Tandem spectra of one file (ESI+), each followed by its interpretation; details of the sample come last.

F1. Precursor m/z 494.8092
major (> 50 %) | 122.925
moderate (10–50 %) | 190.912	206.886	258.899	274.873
Reads as inorganic or metal-containing ion. RT 107 s.

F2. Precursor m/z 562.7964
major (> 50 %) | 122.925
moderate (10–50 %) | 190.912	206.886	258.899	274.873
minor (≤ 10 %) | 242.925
Reads as inorganic or metal-containing ion. RT 107 s.

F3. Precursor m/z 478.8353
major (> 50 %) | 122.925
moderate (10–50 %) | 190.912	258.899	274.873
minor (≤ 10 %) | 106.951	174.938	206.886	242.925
Reads as inorganic or metal-containing ion. RT 107 s.

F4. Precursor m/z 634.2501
major (> 50 %) | 276.123 [C15H18NO4+]
moderate (10–50 %) | 472.196 [C25H30NO8+]	634.250 [precursor]
minor (≤ 10 %) | 161.060 [C10H9O2+]
Ion formula probably C31H40NO13+. A better scan would help confirm this. RT 116 s.

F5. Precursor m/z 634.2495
major (> 50 %) | 276.123 [C15H18NO4+]
moderate (10–50 %) | 335.108 [C24H15O2+]	472.195	634.248 [precursor]
minor (≤ 10 %) | 55.976	71.079	82.914	275.791	285.990
Ion formula probably C31H40NO13+. A better scan would help confirm this. RT 116 s.

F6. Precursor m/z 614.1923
major (> 50 %) | 306.081 [C9H17NNaO9+]
moderate (10–50 %) | 174.039	331.100 [C12H20NaO9+]
minor (≤ 10 %) | 328.092
Ion formula probably C21H37NNaO18+. This ion alone may not settle the call. RT 137 s.

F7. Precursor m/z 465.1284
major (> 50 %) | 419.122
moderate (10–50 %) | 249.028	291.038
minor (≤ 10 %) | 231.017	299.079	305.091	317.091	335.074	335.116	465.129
Reads as metal adduct ion. RT 203 s.

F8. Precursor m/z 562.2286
major (> 50 %) | 382.164 [C22H24NO5+]	562.228 [precursor]
moderate (10–50 %) | 335.122 [C13H21NO9+•]	370.166 [C21H24NO5+]	400.175 [C22H26NO6+]	544.216 [C28H34NO10+ (H2O lost)]
minor (≤ 10 %) | 53.998	67.091	82.929	321.110	331.346	335.080	392.954	423.730	423.782	522.410	532.218 [C27H34NO10+ (CH2O lost)]
Likely formula C28H35NO11 ([M+H]+, ion C28H36NO11+). RT 208 s.

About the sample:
Organism or sample type: Tanacetum parthenium
Mass spectrometer: Orbitrap Fusion
Sample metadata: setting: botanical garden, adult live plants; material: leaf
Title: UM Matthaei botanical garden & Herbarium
Tags: Plant peptides
MassIVE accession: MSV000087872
